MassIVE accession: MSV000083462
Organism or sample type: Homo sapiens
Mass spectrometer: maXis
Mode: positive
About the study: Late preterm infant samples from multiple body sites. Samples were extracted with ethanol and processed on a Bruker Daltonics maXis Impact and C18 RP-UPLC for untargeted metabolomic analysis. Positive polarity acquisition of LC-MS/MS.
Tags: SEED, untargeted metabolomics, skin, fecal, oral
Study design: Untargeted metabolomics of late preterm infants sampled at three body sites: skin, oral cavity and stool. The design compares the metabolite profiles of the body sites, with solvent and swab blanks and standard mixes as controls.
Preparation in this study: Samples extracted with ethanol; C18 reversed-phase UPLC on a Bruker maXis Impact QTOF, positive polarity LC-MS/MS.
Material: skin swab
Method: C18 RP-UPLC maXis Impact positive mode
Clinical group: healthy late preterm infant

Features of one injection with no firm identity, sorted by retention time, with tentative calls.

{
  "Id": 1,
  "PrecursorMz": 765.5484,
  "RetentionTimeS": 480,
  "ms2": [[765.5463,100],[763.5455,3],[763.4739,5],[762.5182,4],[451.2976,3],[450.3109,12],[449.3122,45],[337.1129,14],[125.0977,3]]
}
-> Ion formula probably C42H79NaO8P+. This ion alone may not settle the call.

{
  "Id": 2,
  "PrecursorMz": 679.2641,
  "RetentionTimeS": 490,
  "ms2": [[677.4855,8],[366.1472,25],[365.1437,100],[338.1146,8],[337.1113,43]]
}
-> Ranked ion formulas (unconfirmed): C33H43O15+ 0.22.

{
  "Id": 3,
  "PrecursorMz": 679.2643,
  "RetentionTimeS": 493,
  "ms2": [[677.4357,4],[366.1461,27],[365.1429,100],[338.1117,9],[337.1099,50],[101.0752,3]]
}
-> Ranked ion formulas (unconfirmed): C33H43O15+ 0.28.

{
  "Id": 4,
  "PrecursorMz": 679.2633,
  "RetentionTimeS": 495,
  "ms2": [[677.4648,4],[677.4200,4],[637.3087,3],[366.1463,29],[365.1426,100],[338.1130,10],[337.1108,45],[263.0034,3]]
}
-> Ranked ion formulas (unconfirmed): C33H43O15+ 0.28.

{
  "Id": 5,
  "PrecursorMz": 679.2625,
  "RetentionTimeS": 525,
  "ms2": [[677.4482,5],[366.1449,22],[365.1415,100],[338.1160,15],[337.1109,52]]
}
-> Ranked ion formulas (unconfirmed): C33H43O15+ 0.20.

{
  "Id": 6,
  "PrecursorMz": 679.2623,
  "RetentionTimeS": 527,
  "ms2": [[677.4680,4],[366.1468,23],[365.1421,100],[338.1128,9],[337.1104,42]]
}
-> Ranked ion formulas (unconfirmed): C33H43O15+ 0.26.

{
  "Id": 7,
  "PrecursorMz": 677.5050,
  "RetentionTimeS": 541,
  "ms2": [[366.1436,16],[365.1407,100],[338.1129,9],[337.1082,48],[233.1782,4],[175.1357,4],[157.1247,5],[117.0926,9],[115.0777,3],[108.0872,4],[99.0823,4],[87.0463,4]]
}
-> Ion formula probably C37H70N2NaO7+. A better scan would help confirm this.

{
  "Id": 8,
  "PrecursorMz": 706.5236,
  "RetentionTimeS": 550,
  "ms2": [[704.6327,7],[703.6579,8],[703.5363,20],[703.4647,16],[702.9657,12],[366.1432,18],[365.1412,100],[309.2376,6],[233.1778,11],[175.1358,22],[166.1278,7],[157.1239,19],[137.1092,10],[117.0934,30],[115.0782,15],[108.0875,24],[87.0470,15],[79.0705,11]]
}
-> Ion formula probably C41H73NO6P+. This ion alone may not settle the call.

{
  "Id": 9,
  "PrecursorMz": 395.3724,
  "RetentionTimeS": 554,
  "ms2": [[395.3708,87,"C29H47+ (precursor)"],[213.1658,22,"C16H21+ (loss of C13H26)"],[199.1508,21,"C15H19+ (loss of C14H28)"],[185.1344,18,"C14H17+"],[173.1348,38,"C13H17+"],[161.1353,19],[159.1191,97],[157.1035,25],[147.1187,61,"C11H15+"],[145.1022,100,"C11H13+"],[133.1030,62,"C10H13+"],[131.0871,38,"C10H11+"],[109.1022,23,"C8H13+"],[107.0869,22,"C8H11+"],[105.0713,23,"C8H9+"],[95.0865,24,"C7H11+"],[91.0571,17],[81.0716,24,"C6H9+"]]
}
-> Ion formula probably C29H47+. A better scan would help confirm this.
Chance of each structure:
  0.13 Ikshusterol, CCC(CCC(C)C1CCC2C3C(O)C=C4CC(O)CCC4(C)C3CCC12C)C(C)C as [M+H-2H2O]+
  0.03 Stigmast-4-ene-3,6-diol, CCC(CCC(C)C1CCC2C3CC(O)C4=CC(O)CCC4(C)C3CCC12C)C(C)C as [M+H-2H2O]+
  0.03 CCC(CCC(C)C1CCC2C3C=CC4=CC=CCC4(C)C3CCC12C)C(C)C as [M+H]+
  0.81 none of these

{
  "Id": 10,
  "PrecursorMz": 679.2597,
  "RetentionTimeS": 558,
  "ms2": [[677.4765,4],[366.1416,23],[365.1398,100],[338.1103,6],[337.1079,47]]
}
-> Ranked ion formulas (unconfirmed): C33H43O15+ 0.44.

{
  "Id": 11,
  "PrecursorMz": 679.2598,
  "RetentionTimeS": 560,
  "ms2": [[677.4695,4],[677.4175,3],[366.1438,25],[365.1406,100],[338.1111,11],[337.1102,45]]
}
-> Ranked ion formulas (unconfirmed): C33H43O15+ 0.32.

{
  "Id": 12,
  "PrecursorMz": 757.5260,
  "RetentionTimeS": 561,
  "ms2": [[757.5275,100,"C42H75N2NaO6P+ (precursor)"],[755.5670,1],[755.4597,2],[563.3873,2],[505.3379,2],[389.2530,2],[337.1062,1],[331.2140,1],[186.1279,1],[117.0926,2,"C6H13O2+"]]
}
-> Ion formula probably C42H75N2NaO6P+. This ion alone may not settle the call.

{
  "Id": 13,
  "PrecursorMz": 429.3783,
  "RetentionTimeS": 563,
  "ms2": [[429.3782,100,"C29H49O2+ (precursor)"],[412.3693,9],[411.3663,22,"C29H47O+ (loss of H2O)"],[393.3568,9,"C29H45+ (loss of 2 H2O)"],[253.1977,5],[229.1627,5],[213.1651,4,"C16H21+"],[175.1131,17,"C12H15O+"],[159.1212,6],[157.1017,5,"C12H13+"],[149.0978,4,"C10H13O+"],[147.1200,7],[135.1174,6,"C10H15+"],[123.1186,4,"C9H15+"],[109.1036,6],[107.0865,5,"C8H11+"],[95.0872,4,"C7H11+"],[81.0720,4]]
}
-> Ion formula probably C29H49O2+. A better scan would help confirm this.

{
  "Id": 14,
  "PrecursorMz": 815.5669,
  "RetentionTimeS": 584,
  "ms2": [[815.5663,100,"C46H81NaO8P+ (precursor)"],[634.5811,2],[621.4296,2],[563.3950,1],[505.3379,2,"C28H51NaO4P+"],[447.3011,2],[389.2646,2],[337.1061,2],[175.1315,2,"C9H19O3+"]]
}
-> Ion formula probably C46H81NaO8P+. This ion alone may not settle the call.

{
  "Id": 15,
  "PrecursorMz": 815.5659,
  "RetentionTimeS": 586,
  "ms2": [[815.5674,100,"C46H81NaO8P+ (precursor)"],[795.5446,1],[737.5076,1,"C40H75NaO8P+ (loss of C6H6)"],[679.4671,1],[621.4281,1],[563.3897,1],[505.3375,2,"C28H51NaO4P+"],[447.2969,1],[389.2578,1],[337.1078,1],[331.2104,1],[313.2116,1],[233.1712,1],[215.1490,1],[190.9010,1],[186.1263,1],[175.1360,1],[117.0905,1,"C6H13O2+"]]
}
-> Ion formula probably C46H81NaO8P+. This ion alone may not settle the call.

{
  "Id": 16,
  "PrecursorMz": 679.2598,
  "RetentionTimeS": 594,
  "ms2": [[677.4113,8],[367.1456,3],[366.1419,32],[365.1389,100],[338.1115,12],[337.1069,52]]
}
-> Ranked ion formulas (unconfirmed): C33H43O15+ 0.46; C31H44NaO15+ 0.10.

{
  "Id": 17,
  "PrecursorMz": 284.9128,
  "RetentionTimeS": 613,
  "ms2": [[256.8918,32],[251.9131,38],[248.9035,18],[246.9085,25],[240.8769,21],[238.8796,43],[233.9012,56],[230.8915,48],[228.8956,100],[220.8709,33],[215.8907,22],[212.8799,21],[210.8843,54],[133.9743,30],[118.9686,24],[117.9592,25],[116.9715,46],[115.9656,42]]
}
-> Reads as inorganic or metal-containing ion.

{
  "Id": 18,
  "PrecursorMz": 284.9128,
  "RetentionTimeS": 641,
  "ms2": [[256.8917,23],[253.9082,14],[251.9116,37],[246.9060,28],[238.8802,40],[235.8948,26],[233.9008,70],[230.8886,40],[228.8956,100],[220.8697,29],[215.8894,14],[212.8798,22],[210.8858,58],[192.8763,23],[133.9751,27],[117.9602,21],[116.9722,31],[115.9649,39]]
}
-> Reads as inorganic or metal-containing ion.

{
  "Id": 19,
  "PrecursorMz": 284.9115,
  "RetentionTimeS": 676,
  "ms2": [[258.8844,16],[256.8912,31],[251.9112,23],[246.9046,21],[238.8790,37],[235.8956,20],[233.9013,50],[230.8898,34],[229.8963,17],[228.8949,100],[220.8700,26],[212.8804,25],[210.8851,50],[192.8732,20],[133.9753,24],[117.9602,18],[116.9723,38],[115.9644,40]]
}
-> Reads as inorganic or metal-containing ion.

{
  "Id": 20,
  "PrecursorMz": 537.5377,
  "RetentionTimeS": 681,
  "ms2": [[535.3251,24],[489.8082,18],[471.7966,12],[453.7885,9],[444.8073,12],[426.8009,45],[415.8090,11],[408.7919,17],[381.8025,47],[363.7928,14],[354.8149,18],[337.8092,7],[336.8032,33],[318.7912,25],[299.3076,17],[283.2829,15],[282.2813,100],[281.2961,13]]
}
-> Tentatively N-[2-(hexadecanoylamino)ethyl]hexadecanamide, CCCCCCCCCCCCCCCC(=O)NCCNC(=O)CCCCCCCCCCCCCCC or a related isomer (C34H68N2O2, [M+H]+). Some main peaks are unassigned, so the spectrum may be mixed.

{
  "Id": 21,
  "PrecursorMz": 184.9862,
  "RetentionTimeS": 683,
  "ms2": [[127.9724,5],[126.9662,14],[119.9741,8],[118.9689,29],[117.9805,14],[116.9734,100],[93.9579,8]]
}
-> Reads as inorganic or metal-containing ion.

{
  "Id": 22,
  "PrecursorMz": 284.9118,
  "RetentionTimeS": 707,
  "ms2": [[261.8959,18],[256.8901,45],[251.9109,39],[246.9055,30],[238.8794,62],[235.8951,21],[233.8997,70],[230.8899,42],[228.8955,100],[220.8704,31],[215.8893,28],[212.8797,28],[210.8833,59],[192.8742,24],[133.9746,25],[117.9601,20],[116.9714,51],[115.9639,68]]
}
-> Reads as inorganic or metal-containing ion.

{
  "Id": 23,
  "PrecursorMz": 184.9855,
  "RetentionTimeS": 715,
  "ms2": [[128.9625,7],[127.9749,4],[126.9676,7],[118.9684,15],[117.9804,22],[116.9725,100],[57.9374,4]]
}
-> Reads as inorganic or metal-containing ion.

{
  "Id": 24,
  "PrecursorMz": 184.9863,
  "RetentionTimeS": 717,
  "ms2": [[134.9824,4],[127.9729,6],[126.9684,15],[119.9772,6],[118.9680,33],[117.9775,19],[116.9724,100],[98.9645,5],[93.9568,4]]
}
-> Reads as inorganic or metal-containing ion.

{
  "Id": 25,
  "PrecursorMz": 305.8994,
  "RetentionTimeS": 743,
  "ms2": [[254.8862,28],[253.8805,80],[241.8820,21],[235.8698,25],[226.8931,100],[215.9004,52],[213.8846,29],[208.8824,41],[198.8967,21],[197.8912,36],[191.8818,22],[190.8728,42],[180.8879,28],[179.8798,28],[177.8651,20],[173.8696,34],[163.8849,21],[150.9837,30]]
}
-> Reads as inorganic or metal-containing ion.
